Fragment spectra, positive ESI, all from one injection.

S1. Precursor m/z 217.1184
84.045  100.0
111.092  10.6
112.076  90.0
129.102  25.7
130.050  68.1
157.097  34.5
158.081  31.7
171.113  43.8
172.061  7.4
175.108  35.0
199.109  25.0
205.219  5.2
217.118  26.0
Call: Tentatively N-acetyltheanine, CCNC(=O)CCC(NC(C)=O)C(=O)O (C9H16N2O4, [M+H]+). Class: Carboxylic acids and derivatives. Confidence 0.54. Elutes at 4.7 min.
Peaks:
m/z 217.118 precursor
m/z 199.109 C9H15N2O3+
m/z 175.108 C7H15N2O3+
m/z 172.061 C7H10NO4+
m/z 171.113 C8H15N2O2+
m/z 158.081 C7H12NO3+
m/z 157.097 C7H13N2O2+
m/z 130.050 C5H8NO3+
m/z 129.102 C6H13N2O+
m/z 112.076 C6H10NO+
m/z 111.092 C6H11N2+
m/z 84.045 C4H6NO+
Structure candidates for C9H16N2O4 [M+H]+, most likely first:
N-acetyltheanine, CCNC(=O)CCC(NC(C)=O)C(=O)O, p=0.54
other, p=0.46

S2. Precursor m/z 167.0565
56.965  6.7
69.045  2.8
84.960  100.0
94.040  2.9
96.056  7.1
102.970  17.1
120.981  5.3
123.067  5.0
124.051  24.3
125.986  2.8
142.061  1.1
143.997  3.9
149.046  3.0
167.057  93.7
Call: Ion C6H7N4O2+, likely [M+H]+ of C6H6N4O2; structure open. Elutes at 4.7 min.

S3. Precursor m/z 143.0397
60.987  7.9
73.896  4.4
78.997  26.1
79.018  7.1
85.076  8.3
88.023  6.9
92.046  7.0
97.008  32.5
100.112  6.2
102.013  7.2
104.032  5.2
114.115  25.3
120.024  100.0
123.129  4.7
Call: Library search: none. No confident formula. Elutes at 4.7 min.

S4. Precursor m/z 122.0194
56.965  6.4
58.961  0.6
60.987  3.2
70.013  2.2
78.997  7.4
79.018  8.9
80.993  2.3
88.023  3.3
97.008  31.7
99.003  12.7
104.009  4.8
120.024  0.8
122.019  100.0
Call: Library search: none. No confident formula. Neutral losses: H2O to 104.009. Elutes at 4.9 min.

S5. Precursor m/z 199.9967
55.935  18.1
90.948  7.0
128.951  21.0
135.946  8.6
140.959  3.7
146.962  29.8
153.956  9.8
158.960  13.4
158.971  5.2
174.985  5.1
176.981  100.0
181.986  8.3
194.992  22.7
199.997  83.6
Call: Reads as inorganic or metal-containing ion. Confidence 0.80. Elutes at 4.9 min.

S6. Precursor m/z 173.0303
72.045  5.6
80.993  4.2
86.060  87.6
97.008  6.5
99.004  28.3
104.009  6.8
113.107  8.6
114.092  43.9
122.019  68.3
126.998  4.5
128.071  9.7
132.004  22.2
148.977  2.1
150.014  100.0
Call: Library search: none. No confident formula. Elutes at 4.9 min.

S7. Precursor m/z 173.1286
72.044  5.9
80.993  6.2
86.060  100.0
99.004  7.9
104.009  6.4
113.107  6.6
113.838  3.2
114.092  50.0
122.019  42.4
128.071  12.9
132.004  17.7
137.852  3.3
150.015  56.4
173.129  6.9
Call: Tentatively 4-acetamido-N,N-dimethylbutanamide, CC(=O)NCCCC(=O)N(C)C (C8H16N2O2, [M+H]+). Confidence 0.50. Elutes at 5.0 min.
Peaks:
m/z 173.129 precursor
m/z 128.071 C6H10NO2+
m/z 114.092 C6H12NO+
m/z 113.107 C6H13N2+
m/z 86.060 C4H8NO+
m/z 72.044 C3H6NO+
Structure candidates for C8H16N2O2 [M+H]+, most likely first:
4-acetamido-N,N-dimethylbutanamide, CC(=O)NCCCC(=O)N(C)C, p=0.50
CCNC(=O)CCCNC(C)=O (in silico), p=0.08
other, p=0.42

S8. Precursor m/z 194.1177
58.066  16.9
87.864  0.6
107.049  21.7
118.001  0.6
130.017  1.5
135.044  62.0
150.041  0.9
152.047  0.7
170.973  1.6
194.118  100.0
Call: Ion C11H16NO2+, likely [M]+ of C11H16NO2; structure open. Confidence 0.87. Elutes at 5.0 min.
Peaks:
m/z 194.118 precursor
m/z 135.044 C8H7O2+
m/z 107.049 C7H7O+
m/z 58.066 C3H8N+
Structure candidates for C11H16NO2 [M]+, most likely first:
(4-carboxyphenyl)methyl-trimethylazanium, C[N+](C)(C)Cc1ccc(C(=O)O)cc1, p=0.52
(3-carboxyphenyl)methyl-trimethylazanium, C[N+](C)(C)Cc1cccc(C(=O)O)c1, p=0.06
other, p=0.42

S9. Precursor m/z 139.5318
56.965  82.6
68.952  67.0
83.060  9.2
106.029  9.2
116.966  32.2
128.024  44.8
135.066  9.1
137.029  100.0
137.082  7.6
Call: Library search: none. No confident formula. Elutes at 5.2 min.

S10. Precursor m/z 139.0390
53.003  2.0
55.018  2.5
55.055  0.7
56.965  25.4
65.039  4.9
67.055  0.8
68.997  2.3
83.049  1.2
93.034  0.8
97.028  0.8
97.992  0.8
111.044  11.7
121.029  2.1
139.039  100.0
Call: Ion C7H7O3+, likely [M+H]+ of C7H6O3; structure open. Elutes at 5.3 min.

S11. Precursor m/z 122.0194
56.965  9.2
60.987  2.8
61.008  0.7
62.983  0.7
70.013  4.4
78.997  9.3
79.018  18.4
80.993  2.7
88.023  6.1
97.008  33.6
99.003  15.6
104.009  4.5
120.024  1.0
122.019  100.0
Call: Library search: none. No confident formula. Neutral losses: H2O to 104.009. Elutes at 5.3 min.

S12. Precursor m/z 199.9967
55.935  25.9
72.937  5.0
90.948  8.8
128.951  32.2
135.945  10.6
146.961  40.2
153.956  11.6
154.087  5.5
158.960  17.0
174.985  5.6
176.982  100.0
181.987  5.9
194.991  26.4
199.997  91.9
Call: Reads as inorganic or metal-containing ion. Confidence 0.80. Elutes at 5.3 min.

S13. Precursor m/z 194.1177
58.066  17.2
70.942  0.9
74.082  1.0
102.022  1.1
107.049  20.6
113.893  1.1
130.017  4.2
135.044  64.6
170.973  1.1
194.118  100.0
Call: Ion C11H16NO2+, likely [M]+ of C11H16NO2; structure open. Confidence 0.87. Elutes at 5.5 min.
Peaks:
m/z 194.118 precursor
m/z 135.044 C8H7O2+
m/z 107.049 C7H7O+
m/z 58.066 C3H8N+
Structure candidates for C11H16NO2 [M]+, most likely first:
(4-carboxyphenyl)methyl-trimethylazanium, C[N+](C)(C)Cc1ccc(C(=O)O)cc1, p=0.52
(3-carboxyphenyl)methyl-trimethylazanium, C[N+](C)(C)Cc1cccc(C(=O)O)c1, p=0.06
other, p=0.42

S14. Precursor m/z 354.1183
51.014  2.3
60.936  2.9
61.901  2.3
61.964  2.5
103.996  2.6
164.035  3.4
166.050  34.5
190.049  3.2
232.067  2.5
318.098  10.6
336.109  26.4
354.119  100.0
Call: Tentative composition C16H20NO8+. This ion alone may not settle the call. Confidence 0.60. Elutes at 5.6 min.
Peaks:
m/z 354.119 precursor
m/z 336.109 C16H18NO7+
m/z 318.098 C16H16NO6+
m/z 190.049 C10H8NO3+
m/z 166.050 C8H8NO3+
m/z 164.035 C8H6NO3+

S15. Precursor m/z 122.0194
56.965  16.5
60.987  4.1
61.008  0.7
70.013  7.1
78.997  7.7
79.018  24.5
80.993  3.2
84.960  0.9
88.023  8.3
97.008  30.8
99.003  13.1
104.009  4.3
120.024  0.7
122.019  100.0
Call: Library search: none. No confident formula. Neutral losses: H2O to 104.009. Elutes at 5.7 min.

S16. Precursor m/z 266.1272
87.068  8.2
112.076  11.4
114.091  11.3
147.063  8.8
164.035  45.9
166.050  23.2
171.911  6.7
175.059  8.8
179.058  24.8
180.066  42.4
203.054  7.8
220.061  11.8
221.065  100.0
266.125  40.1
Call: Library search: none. No confident formula. By mass alone: 114.091 C6H12NO+, 112.076 C6H10NO+. Elutes at 5.8 min.

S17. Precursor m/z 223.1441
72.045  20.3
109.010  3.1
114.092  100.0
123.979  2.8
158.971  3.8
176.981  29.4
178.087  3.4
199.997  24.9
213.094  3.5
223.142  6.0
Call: Tentative composition C12H19N2O2+. Confidence 0.79. Elutes at 5.8 min.
Peaks:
m/z 223.142 precursor
m/z 114.092 C6H12NO+
m/z 72.045 C3H6NO+

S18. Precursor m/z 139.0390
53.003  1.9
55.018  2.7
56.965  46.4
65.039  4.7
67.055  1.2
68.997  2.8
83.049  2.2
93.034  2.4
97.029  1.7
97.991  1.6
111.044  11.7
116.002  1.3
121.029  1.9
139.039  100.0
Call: Ion C7H7O3+, likely [M+H]+ of C7H6O3; structure open. Elutes at 6.0 min.

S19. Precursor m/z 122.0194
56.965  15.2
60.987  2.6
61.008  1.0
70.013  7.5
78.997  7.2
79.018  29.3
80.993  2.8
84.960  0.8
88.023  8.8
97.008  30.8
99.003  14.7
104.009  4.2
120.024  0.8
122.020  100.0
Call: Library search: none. No confident formula. Neutral losses: H2O to 104.009. Elutes at 6.1 min.

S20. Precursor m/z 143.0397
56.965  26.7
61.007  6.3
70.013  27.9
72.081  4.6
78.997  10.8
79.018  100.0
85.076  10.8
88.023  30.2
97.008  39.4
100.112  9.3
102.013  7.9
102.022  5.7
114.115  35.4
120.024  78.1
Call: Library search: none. No confident formula. Elutes at 6.1 min.

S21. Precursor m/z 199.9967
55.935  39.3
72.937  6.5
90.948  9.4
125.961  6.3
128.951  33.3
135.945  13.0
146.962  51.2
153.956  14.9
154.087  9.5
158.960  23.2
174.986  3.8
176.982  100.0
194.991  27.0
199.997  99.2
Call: Reads as inorganic or metal-containing ion. Confidence 0.80. Elutes at 6.2 min.

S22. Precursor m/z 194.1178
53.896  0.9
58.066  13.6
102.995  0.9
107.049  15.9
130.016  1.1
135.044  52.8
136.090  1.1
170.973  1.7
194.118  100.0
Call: Ion C11H16NO2+, likely [M]+ of C11H16NO2; structure open. Confidence 0.88. Elutes at 6.3 min.
Peaks:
m/z 194.118 precursor
m/z 135.044 C8H7O2+
m/z 107.049 C7H7O+
m/z 58.066 C3H8N+
Structure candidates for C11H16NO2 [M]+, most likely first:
(4-carboxyphenyl)methyl-trimethylazanium, C[N+](C)(C)Cc1ccc(C(=O)O)cc1, p=0.52
(3-carboxyphenyl)methyl-trimethylazanium, C[N+](C)(C)Cc1cccc(C(=O)O)c1, p=0.06
other, p=0.42

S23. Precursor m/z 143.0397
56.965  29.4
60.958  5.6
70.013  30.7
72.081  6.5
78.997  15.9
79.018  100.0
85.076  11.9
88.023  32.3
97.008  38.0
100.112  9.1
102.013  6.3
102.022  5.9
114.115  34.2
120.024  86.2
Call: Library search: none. No confident formula. Elutes at 6.6 min.

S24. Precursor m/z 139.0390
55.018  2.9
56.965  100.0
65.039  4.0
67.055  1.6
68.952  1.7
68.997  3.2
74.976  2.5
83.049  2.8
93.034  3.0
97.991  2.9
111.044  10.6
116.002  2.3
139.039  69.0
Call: Ion C7H7O3+, likely [M+H]+ of C7H6O3; structure open. Much of the strong signal is not assigned to this ion. Elutes at 6.6 min.

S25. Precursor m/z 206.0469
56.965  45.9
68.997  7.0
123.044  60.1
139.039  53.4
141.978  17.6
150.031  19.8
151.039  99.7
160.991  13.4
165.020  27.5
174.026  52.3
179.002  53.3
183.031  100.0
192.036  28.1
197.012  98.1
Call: Probably not a sample metabolite as such: calcium adduct ion, CaC7H13NO2Na+. Confidence 0.56. Elutes at 6.6 min.

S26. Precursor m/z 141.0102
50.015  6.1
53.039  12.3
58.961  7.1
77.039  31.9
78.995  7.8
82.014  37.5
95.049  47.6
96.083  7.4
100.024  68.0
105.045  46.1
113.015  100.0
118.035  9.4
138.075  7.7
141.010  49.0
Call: Ion C7H6ClO+, likely [M+H]+ of C7H5ClO; structure open. Much of the strong signal is not assigned to this ion. Elutes at 6.7 min.

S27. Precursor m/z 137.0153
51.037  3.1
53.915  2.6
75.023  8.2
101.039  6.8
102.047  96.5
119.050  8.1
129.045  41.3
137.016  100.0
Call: Tentative composition C8H6Cl+. Confidence 0.50. Elutes at 6.7 min.
Peaks:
m/z 137.016 precursor
m/z 102.047 C8H6+•
m/z 101.039 C8H5+

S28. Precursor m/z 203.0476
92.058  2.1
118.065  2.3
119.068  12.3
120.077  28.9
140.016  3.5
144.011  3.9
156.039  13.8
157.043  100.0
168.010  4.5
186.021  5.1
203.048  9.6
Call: Probably not a sample metabolite as such: iron adduct ion, FeC6H15N2O2+. Confidence 0.87. Elutes at 6.7 min.

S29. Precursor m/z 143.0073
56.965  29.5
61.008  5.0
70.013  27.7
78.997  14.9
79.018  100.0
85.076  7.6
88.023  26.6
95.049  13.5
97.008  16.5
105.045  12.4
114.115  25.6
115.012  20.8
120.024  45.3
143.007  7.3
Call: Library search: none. No confident formula. Neutral losses: CO to 115.012. Elutes at 6.7 min.

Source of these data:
Sample origin: Camellia sinensis
Mass spectrometer: Thermo Q-Exactive Focus
Preparation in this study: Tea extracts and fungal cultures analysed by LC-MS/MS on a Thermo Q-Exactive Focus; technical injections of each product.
Factory: Guangxi Hezhou Tianzhou Tea Industry Co. Ltd
Time: 1 years storage
Treatment: Hezhou rice pudding tea
Material: dark tea leaves
Title: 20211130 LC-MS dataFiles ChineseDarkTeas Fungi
Keywords: Chinese dark teas, fungi
